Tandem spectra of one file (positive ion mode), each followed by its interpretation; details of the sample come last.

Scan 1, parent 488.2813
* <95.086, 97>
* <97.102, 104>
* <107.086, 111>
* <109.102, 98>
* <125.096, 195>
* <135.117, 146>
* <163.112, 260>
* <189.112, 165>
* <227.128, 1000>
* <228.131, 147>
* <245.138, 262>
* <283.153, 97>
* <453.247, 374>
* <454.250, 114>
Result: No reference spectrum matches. No confident formula. Small ions: 163.112 C11H15O+, 135.117 C10H15+, 125.096 C8H13O+, 109.102 C8H13+, 107.086 C8H11+, 97.102 C7H13+, 95.086 C7H11+. Observed at 270 s.

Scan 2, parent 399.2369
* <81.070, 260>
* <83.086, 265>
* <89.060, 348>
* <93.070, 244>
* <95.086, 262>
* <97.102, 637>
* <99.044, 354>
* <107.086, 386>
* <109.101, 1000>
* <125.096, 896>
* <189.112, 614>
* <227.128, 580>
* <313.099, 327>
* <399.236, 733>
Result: Likely formula C21H34O7 ([M+H]+, ion C21H35O7+). (p = 0.70). Observed at 266 s.
Assigned peaks: 399.236 C21H35O7+ precursor; 227.128 C12H19O4+; 189.112 C9H17O4+; 125.096 C8H13O+; 109.101 C8H13+; 107.086 C8H11+; 99.044 C5H7O2+; 97.102 C7H13+; 95.086 C7H11+; 93.070 C7H9+; 89.060 C4H9O2+; 83.086 C6H11+; 81.070 C6H9+

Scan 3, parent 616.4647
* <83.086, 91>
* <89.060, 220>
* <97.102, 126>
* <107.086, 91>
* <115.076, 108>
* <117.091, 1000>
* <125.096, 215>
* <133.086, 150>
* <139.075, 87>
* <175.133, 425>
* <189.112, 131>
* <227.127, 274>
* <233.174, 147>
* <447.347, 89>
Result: [M+NH4]+ of C30H62O11; a weak lead is PPG (10), CC(O)COC(C)COC(C)COC(C)COC(C)COC(C)COC(C)COC(C)COC(C)COC(C)CO or something close to it. A better scan would help confirm this. (p = 0.65). Observed at 269 s.
Assigned peaks: 233.174 C12H25O4+; 227.127 C12H19O4+; 189.112 C9H17O4+; 175.133 C9H19O3+; 139.075 C8H11O2+; 125.096 C8H13O+; 117.091 C6H13O2+; 115.076 C6H11O2+; 107.086 C8H11+; 97.102 C7H13+; 89.060 C4H9O2+; 83.086 C6H11+
Chance of each structure for C30H62O11 [M+NH4]+: PPG (10), CC(O)COC(C)COC(C)COC(C)COC(C)COC(C)COC(C)COC(C)COC(C)COC(C)CO 0.34; CC(O)COC(C)COC(C)COC(C)COC(C)COCC(C)OCC(C)OCC(C)OCC(C)OCC(C)O 0.03; something else 0.63

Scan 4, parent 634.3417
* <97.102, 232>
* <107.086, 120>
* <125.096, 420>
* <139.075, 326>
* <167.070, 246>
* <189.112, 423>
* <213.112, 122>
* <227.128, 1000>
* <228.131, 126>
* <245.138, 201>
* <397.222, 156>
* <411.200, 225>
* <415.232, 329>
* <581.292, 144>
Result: Ion formula probably C30H52NO13+. (p = 0.69). Observed at 269 s.
Assigned peaks: 415.232 C21H35O8+; 397.222 C21H33O7+; 245.138 C12H21O5+; 227.128 C12H19O4+; 213.112 C11H17O4+; 189.112 C9H17O4+; 167.070 C9H11O3+; 139.075 C8H11O2+; 125.096 C8H13O+; 107.086 C8H11+; 97.102 C7H13+

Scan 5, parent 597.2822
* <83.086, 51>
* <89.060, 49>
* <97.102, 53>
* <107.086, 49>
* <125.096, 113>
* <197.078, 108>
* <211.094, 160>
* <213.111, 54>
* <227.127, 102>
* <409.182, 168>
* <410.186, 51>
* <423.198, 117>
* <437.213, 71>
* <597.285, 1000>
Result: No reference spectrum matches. No confident formula. Small ions: 125.096 C8H13O+, 107.086 C8H11+, 97.102 C7H13+, 89.060 C4H9O2+, 83.086 C6H11+. Often a marker: 89.060 (polyethylene glycol unit); isomers are possible. Observed at 275 s.

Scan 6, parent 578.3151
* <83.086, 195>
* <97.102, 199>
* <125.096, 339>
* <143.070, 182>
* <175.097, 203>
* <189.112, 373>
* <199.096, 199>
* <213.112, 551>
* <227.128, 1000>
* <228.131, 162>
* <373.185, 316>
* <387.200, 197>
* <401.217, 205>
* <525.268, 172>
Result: Ion formula probably C27H48NO12+. Observed at 266 s.
Assigned peaks: 525.268 C27H41O10+ (loss of 2 H2O + NH3); 401.217 C20H33O8+; 387.200 C19H31O8+; 373.185 C18H29O8+; 227.128 C12H19O4+; 213.112 C11H17O4+; 199.096 C10H15O4+; 189.112 C9H17O4+; 175.097 C8H15O4+; 143.070 C7H11O3+; 125.096 C8H13O+; 97.102 C7H13+; 83.086 C6H11+

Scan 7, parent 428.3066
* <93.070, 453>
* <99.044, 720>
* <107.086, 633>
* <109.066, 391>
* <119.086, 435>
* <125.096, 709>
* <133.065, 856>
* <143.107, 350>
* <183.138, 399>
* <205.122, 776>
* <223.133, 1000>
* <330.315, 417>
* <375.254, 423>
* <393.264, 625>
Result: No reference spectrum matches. No confident formula. Small ions: 143.107 C8H15O2+, 125.096 C8H13O+, 119.086 C9H11+, 107.086 C8H11+, 99.044 C5H7O2+, 93.070 C7H9+. Observed at 270 s.

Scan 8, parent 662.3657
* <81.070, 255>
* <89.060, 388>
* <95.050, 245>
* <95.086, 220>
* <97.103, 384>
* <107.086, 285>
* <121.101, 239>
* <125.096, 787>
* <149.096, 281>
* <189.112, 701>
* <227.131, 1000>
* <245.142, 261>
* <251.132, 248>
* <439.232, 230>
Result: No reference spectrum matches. No confident formula. Small ions: 149.096 C10H13O+, 125.096 C8H13O+, 121.101 C9H13+, 107.086 C8H11+, 95.086 C7H11+, 95.050 C6H7O+, 89.060 C4H9O2+, 81.070 C6H9+. Often a marker: 89.060 (polyethylene glycol unit); isomers are possible. Observed at 272 s.

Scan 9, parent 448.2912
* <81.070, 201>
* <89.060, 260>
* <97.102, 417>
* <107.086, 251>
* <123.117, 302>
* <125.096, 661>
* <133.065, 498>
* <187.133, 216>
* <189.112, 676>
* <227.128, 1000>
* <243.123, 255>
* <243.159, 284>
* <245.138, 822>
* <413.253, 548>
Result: Ion formula probably C22H42NO8+. Observed at 266 s.
Assigned peaks: 413.253 C22H37O7+ (loss of H2O + NH3); 245.138 C12H21O5+; 243.159 C13H23O4+; 243.123 C12H19O5+; 227.128 C12H19O4+; 189.112 C9H17O4+; 187.133 C10H19O3+; 133.065 C9H9O+; 125.096 C8H13O+; 123.117 C9H15+; 107.086 C8H11+; 97.102 C7H13+; 89.060 C4H9O2+; 81.070 C6H9+

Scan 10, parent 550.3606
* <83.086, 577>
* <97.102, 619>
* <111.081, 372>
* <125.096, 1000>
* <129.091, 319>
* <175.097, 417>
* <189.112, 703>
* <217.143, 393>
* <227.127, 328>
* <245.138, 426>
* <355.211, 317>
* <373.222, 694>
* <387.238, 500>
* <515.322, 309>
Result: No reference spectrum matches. Ranked ion formulas (unconfirmed): C27H52NO10+, score 0.08. Small ions: 129.091 C7H13O2+, 125.096 C8H13O+, 111.081 C7H11O+, 97.102 C7H13+, 83.086 C6H11+. Observed at 272 s.

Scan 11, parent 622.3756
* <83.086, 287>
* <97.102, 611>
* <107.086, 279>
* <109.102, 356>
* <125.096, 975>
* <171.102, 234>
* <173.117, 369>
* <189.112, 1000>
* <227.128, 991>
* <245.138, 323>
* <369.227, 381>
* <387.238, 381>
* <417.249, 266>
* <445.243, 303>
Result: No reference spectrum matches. No confident formula. Small ions: 173.117 C9H17O3+, 171.102 C9H15O3+, 125.096 C8H13O+, 109.102 C8H13+, 107.086 C8H11+, 97.102 C7H13+, 83.086 C6H11+. Observed at 276 s.

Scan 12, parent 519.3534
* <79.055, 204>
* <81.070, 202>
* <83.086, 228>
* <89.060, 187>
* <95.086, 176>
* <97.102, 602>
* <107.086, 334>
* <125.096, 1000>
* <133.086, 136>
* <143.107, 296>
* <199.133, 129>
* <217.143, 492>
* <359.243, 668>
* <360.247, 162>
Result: Ion formula probably C27H51O9+. Observed at 276 s.
Assigned peaks: 359.243 C19H35O6+; 217.143 C11H21O4+; 199.133 C11H19O3+; 143.107 C8H15O2+; 125.096 C8H13O+; 107.086 C8H11+; 97.102 C7H13+; 95.086 C7H11+; 89.060 C4H9O2+; 83.086 C6H11+; 81.070 C6H9+; 79.055 C6H7+

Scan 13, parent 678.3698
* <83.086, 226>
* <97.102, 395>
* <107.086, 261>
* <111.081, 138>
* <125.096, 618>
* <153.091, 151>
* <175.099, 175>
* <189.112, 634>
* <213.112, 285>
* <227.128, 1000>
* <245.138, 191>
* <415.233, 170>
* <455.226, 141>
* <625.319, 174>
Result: Ion formula probably C32H56NO14+. This ion alone may not settle the call. (p = 0.64). Observed at 274 s.
Assigned peaks: 455.226 C23H35O9+; 415.233 C21H35O8+; 245.138 C12H21O5+; 227.128 C12H19O4+; 213.112 C11H17O4+; 189.112 C9H17O4+; 175.099 C11H13NO+•; 153.091 C9H13O2+; 125.096 C8H13O+; 111.081 C7H11O+; 107.086 C8H11+; 97.102 C7H13+; 83.086 C6H11+

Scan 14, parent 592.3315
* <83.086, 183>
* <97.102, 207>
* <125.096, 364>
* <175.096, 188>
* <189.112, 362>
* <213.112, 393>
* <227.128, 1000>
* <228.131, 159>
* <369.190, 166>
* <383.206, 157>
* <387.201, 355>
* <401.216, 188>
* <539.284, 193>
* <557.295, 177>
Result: Ion formula probably C28H50NO12+. Observed at 276 s.
Assigned peaks: 557.295 C28H45O11+ (loss of H2O + NH3); 539.284 C28H43O10+ (loss of 2 H2O + NH3); 401.216 C20H33O8+; 387.201 C19H31O8+; 383.206 C20H31O7+; 369.190 C19H29O7+; 227.128 C12H19O4+; 213.112 C11H17O4+; 189.112 C9H17O4+; 175.096 C8H15O4+; 125.096 C8H13O+; 97.102 C7H13+; 83.086 C6H11+

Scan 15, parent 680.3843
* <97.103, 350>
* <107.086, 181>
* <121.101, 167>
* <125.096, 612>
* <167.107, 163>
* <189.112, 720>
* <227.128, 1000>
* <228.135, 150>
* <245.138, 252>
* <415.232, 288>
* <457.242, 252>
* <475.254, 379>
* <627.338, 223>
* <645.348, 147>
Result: Ion formula probably C32H58NO14+. Observed at 270 s.
Assigned peaks: 645.348 C32H53O13+ (loss of H2O + NH3); 627.338 C32H51O12+ (loss of 2 H2O + NH3); 475.254 C23H39O10+; 457.242 C23H37O9+; 415.232 C21H35O8+; 245.138 C12H21O5+; 227.128 C12H19O4+; 189.112 C9H17O4+; 167.107 C10H15O2+; 125.096 C8H13O+; 121.101 C9H13+; 107.086 C8H11+

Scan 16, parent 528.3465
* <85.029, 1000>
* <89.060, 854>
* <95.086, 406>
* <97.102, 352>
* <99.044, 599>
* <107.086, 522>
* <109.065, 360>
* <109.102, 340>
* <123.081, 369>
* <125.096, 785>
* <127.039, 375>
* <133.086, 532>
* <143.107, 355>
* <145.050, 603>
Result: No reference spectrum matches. No confident formula. Small ions: 143.107 C8H15O2+, 127.039 C6H7O3+, 125.096 C8H13O+, 123.081 C8H11O+, 109.102 C8H13+, 109.065 C7H9O+, 107.086 C8H11+, 99.044 C5H7O2+, 97.102 C7H13+, 95.086 C7H11+, 89.060 C4H9O2+, 85.029 C4H5O2+. Often a marker: 89.060 (polyethylene glycol unit); isomers are possible. Observed at 270 s.

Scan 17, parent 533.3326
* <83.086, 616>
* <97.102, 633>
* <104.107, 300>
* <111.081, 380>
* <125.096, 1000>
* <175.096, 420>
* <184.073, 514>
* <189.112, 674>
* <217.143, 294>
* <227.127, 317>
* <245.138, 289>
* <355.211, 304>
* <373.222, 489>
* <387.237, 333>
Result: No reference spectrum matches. Ranked ion formulas (unconfirmed): C28H45N4O6+, score 0.12. Small ions: 125.096 C8H13O+, 111.081 C7H11O+, 104.107 C5H14NO+, 97.102 C7H13+, 83.086 C6H11+. Often a marker: 104.107 (choline); isomers are possible. Observed at 272 s.

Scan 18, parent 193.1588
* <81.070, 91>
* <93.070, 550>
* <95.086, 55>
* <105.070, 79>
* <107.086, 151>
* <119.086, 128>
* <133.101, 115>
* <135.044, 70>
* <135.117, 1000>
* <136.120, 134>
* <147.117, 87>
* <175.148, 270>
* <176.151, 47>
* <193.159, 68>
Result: Likely formula C13H20O ([M+H]+, ion C13H21O+). (p = 0.79). Observed at 267 s.
Assigned peaks: 193.159 C13H21O+ precursor; 175.148 C13H19+ (loss of H2O); 147.117 C11H15+ (loss of C2H6O); 135.117 C10H15+ (loss of C3H6O); 119.086 C9H11+ (loss of C4H10O); 107.086 C8H11+ (loss of C5H10O); 105.070 C8H9+ (loss of C5H12O); 95.086 C7H11+ (loss of C6H10O); 93.070 C7H9+; 81.070 C6H9+
Chance of each structure for C13H20O [M+H]+: Ionone, CC(=O)C=CC1C(C)=CCCC1(C)C 0.10; 1-(3-methyl-6-prop-1-en-2-ylcyclohex-2-en-1-yl)propan-2-one, C=C(C)C1CCC(C)=CC1CC(C)=O 0.05; pseudoionone, CC(=O)C=CC=C(C)CCC=C(C)C 0.04; something else 0.81

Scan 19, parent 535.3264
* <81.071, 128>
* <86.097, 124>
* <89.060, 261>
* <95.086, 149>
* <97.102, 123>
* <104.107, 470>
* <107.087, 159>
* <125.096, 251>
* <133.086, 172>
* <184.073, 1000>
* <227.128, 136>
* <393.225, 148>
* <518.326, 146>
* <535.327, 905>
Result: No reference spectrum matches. No confident formula. Small ions: 125.096 C8H13O+, 104.107 C5H14NO+, 97.102 C7H13+, 95.086 C7H11+, 89.060 C4H9O2+, 86.097 C5H12N+. Often a marker: 104.107 (choline), 89.060 (polyethylene glycol unit); isomers are possible. Observed at 268 s.

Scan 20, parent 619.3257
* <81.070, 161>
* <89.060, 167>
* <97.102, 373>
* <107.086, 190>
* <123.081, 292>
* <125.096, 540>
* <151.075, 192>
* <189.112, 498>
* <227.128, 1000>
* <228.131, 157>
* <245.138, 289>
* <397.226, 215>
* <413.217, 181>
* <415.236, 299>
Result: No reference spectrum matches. No confident formula. Small ions: 125.096 C8H13O+, 123.081 C8H11O+, 107.086 C8H11+, 97.102 C7H13+, 89.060 C4H9O2+, 81.070 C6H9+. Often a marker: 89.060 (polyethylene glycol unit); isomers are possible. Observed at 266 s.

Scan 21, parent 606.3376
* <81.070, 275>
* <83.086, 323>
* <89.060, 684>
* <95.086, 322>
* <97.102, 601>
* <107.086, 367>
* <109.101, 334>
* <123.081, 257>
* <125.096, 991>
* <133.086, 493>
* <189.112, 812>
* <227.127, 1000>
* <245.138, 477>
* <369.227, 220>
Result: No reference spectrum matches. Ranked ion formulas (unconfirmed): C31H48N3O9+, score 0.21. Small ions: 125.096 C8H13O+, 123.081 C8H11O+, 109.101 C8H13+, 107.086 C8H11+, 97.102 C7H13+, 95.086 C7H11+, 89.060 C4H9O2+, 83.086 C6H11+, 81.070 C6H9+. Often a marker: 89.060 (polyethylene glycol unit); isomers are possible. Observed at 275 s.

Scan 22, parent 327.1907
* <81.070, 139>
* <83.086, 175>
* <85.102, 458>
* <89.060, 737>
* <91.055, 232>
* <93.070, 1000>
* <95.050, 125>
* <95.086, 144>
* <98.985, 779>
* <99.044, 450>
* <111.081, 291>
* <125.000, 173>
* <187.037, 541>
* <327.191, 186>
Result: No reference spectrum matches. No confident formula. Small ions: 111.081 C7H11O+, 99.044 C5H7O2+, 95.086 C7H11+, 95.050 C6H7O+, 93.070 C7H9+, 91.055 C7H7+, 89.060 C4H9O2+, 85.102 C6H13+, 83.086 C6H11+, 81.070 C6H9+. Often a marker: 91.055 (benzyl or tropylium), 89.060 (polyethylene glycol unit); isomers are possible. Observed at 276 s.

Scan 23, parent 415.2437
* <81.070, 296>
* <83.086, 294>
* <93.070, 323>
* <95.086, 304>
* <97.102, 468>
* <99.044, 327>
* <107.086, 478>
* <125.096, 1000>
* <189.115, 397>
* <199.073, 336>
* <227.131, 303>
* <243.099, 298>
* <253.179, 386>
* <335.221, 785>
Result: Ion formula probably C18H40O8P+. A better scan would help confirm this. (p = 0.54). Observed at 272 s.
Assigned peaks: 253.179 C15H25O3+; 243.099 C8H20O6P+; 199.073 C6H16O5P+; 125.096 C8H13O+; 107.086 C8H11+; 99.044 C5H7O2+; 97.102 C7H13+; 95.086 C7H11+; 93.070 C7H9+; 83.086 C6H11+; 81.070 C6H9+
Chance of each structure for C18H39O8P [M+H]+: bis(2-butoxyethyl) 2-(3-hydroxybutoxy)ethyl phosphate, CCCCOCCOP(=O)(OCCOCCCC)OCCOCCC(C)O 0.08; bis(2-butoxyethyl) 2-(4-hydroxybutoxy)ethyl phosphate, CCCCOCCOP(=O)(OCCOCCCC)OCCOCCCCO 0.05; something else 0.87

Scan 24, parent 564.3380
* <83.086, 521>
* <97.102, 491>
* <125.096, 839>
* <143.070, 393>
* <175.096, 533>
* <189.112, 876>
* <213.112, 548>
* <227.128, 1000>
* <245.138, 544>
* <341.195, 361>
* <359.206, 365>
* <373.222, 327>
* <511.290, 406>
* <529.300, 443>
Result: Ion formula probably C27H50NO11+. Observed at 268 s.
Assigned peaks: 529.300 C27H45O10+ (loss of H2O + NH3); 511.290 C27H43O9+ (loss of 2 H2O + NH3); 373.222 C19H33O7+; 359.206 C18H31O7+; 341.195 C18H29O6+; 245.138 C12H21O5+; 227.128 C12H19O4+; 213.112 C11H17O4+; 189.112 C9H17O4+; 175.096 C8H15O4+; 143.070 C7H11O3+; 125.096 C8H13O+; 97.102 C7H13+; 83.086 C6H11+

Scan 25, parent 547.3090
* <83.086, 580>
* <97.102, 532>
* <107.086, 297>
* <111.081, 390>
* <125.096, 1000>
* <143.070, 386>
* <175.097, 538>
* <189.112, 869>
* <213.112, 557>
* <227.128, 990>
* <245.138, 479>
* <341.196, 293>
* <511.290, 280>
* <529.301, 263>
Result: Ion formula probably C27H47O11+. Observed at 269 s.
Assigned peaks: 529.301 C27H45O10+ (loss of H2O); 511.290 C27H43O9+ (loss of 2 H2O); 341.196 C18H29O6+; 245.138 C12H21O5+; 227.128 C12H19O4+; 213.112 C11H17O4+; 189.112 C9H17O4+; 175.097 C8H15O4+; 143.070 C7H11O3+; 125.096 C8H13O+; 111.081 C7H11O+; 107.086 C8H11+; 97.102 C7H13+; 83.086 C6H11+

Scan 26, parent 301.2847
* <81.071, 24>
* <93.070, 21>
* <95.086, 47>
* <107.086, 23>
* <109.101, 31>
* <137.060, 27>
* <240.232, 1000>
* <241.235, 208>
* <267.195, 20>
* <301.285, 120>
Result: Likely lauramidopropyl dimethylamine oxide, CCCCCCCCCCCC(=O)NCCC[N+](C)(C)[O-] or a close isomer (C17H36N2O2, [M+H]+). Class: Fatty Acyls. (p = 0.74). Observed at 271 s.
Assigned peaks: 301.285 C17H37N2O2+ precursor; 240.232 C15H30NO+ (loss of C2H7NO); 95.086 C7H11+
Chance of each structure for C17H36N2O2 [M+H]+: lauramidopropyl dimethylamine oxide, CCCCCCCCCCCC(=O)NCCC[N+](C)(C)[O-] 0.74; something else 0.26

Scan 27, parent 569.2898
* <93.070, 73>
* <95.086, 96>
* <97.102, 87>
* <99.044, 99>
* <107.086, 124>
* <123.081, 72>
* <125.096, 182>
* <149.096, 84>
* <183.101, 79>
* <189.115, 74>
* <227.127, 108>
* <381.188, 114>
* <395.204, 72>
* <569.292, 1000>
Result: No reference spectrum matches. No confident formula. Small ions: 149.096 C10H13O+, 125.096 C8H13O+, 123.081 C8H11O+, 107.086 C8H11+, 99.044 C5H7O2+, 97.102 C7H13+, 95.086 C7H11+, 93.070 C7H9+. Observed at 269 s.

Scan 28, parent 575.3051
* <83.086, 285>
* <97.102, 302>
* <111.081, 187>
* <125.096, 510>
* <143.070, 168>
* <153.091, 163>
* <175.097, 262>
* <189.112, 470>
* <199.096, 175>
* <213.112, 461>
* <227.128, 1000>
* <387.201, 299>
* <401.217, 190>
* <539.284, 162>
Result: Ion formula probably C28H47O12+. Observed at 276 s.
Assigned peaks: 539.284 C28H43O10+ (loss of 2 H2O); 401.217 C20H33O8+; 387.201 C19H31O8+; 227.128 C12H19O4+; 213.112 C11H17O4+; 199.096 C10H15O4+; 189.112 C9H17O4+; 175.097 C8H15O4+; 153.091 C9H13O2+; 143.070 C7H11O3+; 125.096 C8H13O+; 111.081 C7H11O+; 97.102 C7H13+; 83.086 C6H11+

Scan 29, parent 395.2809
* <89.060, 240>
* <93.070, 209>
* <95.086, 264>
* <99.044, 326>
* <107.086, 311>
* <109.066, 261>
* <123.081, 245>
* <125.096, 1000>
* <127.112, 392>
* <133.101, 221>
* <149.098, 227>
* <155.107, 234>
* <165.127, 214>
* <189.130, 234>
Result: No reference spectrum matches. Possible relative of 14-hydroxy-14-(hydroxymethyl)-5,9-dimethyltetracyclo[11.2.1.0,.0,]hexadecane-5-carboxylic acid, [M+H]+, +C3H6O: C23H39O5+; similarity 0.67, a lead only. No confident formula. Small ions: 165.127 C11H17O+, 155.107 C9H15O2+, 127.112 C8H15O+, 125.096 C8H13O+, 123.081 C8H11O+, 107.086 C8H11+, 99.044 C5H7O2+, 95.086 C7H11+, 93.070 C7H9+, 89.060 C4H9O2+. Often a marker: 89.060 (polyethylene glycol unit); isomers are possible. Observed at 274 s.

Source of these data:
Source given for the study: environmental samples
Instrument: Q-Exactive
Preparation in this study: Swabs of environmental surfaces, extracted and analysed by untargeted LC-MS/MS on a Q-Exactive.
Material: environmental swab
Setting: human habitat
Data set: MS Human Habitat Group 2
